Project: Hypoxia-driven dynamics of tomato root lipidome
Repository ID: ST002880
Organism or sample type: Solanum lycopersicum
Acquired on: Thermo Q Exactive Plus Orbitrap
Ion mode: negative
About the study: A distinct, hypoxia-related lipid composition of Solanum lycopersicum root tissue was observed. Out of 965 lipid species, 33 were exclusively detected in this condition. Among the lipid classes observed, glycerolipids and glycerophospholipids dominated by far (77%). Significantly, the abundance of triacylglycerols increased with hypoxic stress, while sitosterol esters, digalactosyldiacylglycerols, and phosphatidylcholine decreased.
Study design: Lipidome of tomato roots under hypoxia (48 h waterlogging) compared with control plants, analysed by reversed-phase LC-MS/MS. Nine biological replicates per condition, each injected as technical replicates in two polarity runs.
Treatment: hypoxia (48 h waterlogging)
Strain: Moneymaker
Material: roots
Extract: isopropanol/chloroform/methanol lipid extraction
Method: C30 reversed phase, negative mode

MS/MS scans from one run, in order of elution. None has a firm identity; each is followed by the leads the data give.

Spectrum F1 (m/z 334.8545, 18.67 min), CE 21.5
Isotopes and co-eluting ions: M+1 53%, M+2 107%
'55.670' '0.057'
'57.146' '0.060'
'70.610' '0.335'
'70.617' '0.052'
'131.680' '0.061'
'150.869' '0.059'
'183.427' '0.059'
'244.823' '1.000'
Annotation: Reads as inorganic or metal-containing ion. This scan alone may not settle the call. Estimated probability 0.78.

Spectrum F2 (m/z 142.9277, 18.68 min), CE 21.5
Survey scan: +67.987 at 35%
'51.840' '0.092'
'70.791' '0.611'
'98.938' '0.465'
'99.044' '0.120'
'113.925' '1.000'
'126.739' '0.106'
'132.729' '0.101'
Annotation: Reads as inorganic or metal-containing ion. Estimated probability 0.80.

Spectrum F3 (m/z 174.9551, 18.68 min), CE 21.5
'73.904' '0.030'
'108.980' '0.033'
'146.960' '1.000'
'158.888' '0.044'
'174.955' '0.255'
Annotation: Reads as inorganic or metal-containing ion. This scan alone may not settle the call. Estimated probability 0.78.

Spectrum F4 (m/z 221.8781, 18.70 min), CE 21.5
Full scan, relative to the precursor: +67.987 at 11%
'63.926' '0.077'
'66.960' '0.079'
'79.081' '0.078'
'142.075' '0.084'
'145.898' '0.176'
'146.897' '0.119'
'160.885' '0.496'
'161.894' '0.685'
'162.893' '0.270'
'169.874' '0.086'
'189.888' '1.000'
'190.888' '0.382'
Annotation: Reads as inorganic or metal-containing ion. Estimated probability 0.80.

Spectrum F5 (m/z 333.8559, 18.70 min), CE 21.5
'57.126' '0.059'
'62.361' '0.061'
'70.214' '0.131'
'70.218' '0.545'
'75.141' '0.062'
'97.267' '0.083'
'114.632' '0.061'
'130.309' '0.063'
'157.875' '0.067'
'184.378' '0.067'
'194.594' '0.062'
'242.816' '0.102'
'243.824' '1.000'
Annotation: Reads as inorganic or metal-containing ion. This scan alone may not settle the call. Estimated probability 0.78.

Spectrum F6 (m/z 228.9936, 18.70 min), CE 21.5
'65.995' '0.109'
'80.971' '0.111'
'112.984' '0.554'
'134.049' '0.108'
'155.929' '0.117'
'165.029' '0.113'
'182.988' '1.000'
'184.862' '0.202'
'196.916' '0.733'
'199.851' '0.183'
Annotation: Reads as inorganic or metal-containing ion. Estimated probability 0.80. The spectrum may be mixed.

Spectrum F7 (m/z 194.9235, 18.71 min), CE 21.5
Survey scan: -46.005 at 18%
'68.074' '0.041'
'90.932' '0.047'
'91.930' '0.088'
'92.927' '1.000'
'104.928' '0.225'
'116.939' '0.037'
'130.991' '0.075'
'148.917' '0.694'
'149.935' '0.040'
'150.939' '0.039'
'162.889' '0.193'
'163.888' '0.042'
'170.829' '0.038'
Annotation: Reads as inorganic or metal-containing ion. Estimated probability 0.80.

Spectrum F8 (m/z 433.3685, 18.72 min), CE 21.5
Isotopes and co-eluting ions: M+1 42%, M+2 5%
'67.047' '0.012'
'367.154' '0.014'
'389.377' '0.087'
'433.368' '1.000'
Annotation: Best ion formula, uncertain: C28H49O3-.
